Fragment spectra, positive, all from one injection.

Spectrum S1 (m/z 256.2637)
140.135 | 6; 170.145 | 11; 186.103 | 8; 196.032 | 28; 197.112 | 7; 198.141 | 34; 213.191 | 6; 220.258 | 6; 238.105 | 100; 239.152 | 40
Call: Best ion formula, uncertain: C16H34NO+. Some main peaks are unassigned, so the spectrum may be mixed. Eluted at 79.6 min.

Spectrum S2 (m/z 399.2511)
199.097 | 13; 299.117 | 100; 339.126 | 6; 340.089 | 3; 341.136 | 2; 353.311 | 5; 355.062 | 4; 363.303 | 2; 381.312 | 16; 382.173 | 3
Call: Best ion formula, uncertain: C18H40O7P+. A better scan would help confirm this. Some main peaks are unassigned, so the spectrum may be mixed. Eluted at 79.8 min.

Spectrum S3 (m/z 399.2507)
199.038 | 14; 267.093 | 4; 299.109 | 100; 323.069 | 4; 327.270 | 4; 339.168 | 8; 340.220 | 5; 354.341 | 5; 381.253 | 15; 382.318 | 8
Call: Best ion formula, uncertain: C18H40O7P+. A better scan would help confirm this. Eluted at 90.1 min.

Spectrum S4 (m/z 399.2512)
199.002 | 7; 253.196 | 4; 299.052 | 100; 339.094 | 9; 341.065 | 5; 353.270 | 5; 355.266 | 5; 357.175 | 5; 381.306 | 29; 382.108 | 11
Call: Best ion formula, uncertain: C18H40O7P+. A better scan would help confirm this. Eluted at 83.4 min.

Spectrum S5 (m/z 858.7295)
183.964 | 100 C2H3NO7P+; 184.971 | 3; 574.629 | 3; 594.431 | 5; 798.367 | 3; 799.695 | 6 C48H96O6P+; 815.427 | 3; 840.438 | 6; 841.469 | 22; 842.289 | 3
Call: A weak lead: PC O-42:1, C50H100NO7P, [M+H]+. Another ion of the same compound would help confirm this. Eluted at 89.3 min.

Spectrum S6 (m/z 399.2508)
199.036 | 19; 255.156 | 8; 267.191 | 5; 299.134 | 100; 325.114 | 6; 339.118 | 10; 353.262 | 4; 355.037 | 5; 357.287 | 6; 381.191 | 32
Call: The ion is C18H40O7P+. A better scan would help confirm this. Some main peaks are unassigned, so the spectrum may be mixed. Eluted at 86.4 min.

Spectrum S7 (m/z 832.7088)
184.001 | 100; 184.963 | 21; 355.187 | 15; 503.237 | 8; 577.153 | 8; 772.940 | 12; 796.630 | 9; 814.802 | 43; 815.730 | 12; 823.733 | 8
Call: Best ion formula, uncertain: C48H97NO7P+. What was isolated is the M+2 isotope of that ion. Eluted at 87.6 min.

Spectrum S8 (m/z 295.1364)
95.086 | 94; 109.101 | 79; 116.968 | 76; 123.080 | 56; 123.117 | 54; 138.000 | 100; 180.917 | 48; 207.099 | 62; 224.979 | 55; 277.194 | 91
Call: By mass alone: 123.117 C9H15+, 123.080 C8H11O+, 109.101 C8H13+, 95.086 C7H11+. No confident formula. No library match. Eluted at 84.9 min.

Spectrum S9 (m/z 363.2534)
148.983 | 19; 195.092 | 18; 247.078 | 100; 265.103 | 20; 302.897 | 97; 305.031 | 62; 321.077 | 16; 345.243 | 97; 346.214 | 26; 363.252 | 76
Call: Best ion formula, uncertain: C22H35O4+. Some main peaks are unassigned, so the spectrum may be mixed. Eluted at 79.0 min.

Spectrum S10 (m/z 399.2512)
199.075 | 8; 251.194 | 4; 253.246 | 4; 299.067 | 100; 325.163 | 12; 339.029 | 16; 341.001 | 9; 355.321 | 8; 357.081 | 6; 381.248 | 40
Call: Best ion formula, uncertain: C18H40O7P+. A better scan would help confirm this. Some main peaks are unassigned, so the spectrum may be mixed. Eluted at 85.3 min.

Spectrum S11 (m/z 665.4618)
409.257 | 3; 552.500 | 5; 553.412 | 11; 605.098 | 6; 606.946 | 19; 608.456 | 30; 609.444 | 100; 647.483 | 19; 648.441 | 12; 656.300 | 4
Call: Tentatively Tris(2,4-di-tert-butylphenyl)phosphate, CC(C)(C)c1ccc(OP(=O)(Oc2ccc(C(C)(C)C)cc2C(C)(C)C)Oc2ccc(C(C)(C)C)cc2C(C)(C)C)c(C(C)(C)C)c1 (C42H63O4P, [M+H]+). What was isolated is the M+2 isotope of that ion. Eluted at 82.8 min.

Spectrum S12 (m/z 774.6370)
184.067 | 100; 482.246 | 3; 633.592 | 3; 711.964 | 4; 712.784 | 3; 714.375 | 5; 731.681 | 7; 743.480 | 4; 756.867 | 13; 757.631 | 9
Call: Best ion formula, uncertain: C44H89NO7P+. Some main peaks are unassigned, so the spectrum may be mixed. Eluted at 82.3 min.

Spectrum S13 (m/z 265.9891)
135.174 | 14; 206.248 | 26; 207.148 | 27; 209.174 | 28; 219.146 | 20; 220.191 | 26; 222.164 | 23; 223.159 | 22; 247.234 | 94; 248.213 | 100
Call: Reads as inorganic or metal-containing ion. A better scan would help confirm this. Eluted at 87.8 min.

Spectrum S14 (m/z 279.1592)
95.085 | 16 C7H11+; 109.101 | 16 C8H13+; 121.101 | 12 C9H13+; 123.117 | 13 C9H15+; 149.023 | 100 C8H5O3+; 205.971 | 20; 218.906 | 12; 219.039 | 37; 261.167 | 13; 261.219 | 17
Call: Likely formula C16H22O4 ([M+H]+, ion C16H23O4+). Class: Benzene and substituted derivatives. Eluted at 90.0 min.
Structure candidates for C16H22O4 [M+H]+, most likely first: Dibutyl phthalate, CCCCOC(=O)c1ccccc1C(=O)OCCCC, p=7%; Octyl hydrogen phthalate, CCCCCCCCOC(=O)c1ccccc1C(=O)O, p=4%; other, p=89%

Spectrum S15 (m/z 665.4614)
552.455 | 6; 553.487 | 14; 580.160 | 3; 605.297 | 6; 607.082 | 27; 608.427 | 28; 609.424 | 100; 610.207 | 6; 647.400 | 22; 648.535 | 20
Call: Best ion formula, uncertain: C42H64O4P+. What was isolated is the M+2 isotope of that ion. Eluted at 86.7 min.

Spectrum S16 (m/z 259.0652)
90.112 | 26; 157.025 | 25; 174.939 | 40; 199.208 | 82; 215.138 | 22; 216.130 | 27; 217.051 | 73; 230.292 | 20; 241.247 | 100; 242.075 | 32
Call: No confident formula. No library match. Eluted at 89.9 min.

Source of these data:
Sample origin: Homo sapiens
MS platform: LTQ Orbitrap Velos
Preparation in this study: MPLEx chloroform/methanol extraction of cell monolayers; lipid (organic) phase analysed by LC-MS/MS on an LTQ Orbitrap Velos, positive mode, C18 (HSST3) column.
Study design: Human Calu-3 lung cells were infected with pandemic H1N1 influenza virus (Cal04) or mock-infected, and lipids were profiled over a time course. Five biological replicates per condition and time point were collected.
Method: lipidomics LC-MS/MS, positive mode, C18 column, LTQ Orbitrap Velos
Time: 0 h
Strain: Calu-3
Extract: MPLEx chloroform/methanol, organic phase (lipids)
Treatment: pandemic H1N1 influenza virus (Cal04)
Material: cultured lung cells, lipid extract
Study: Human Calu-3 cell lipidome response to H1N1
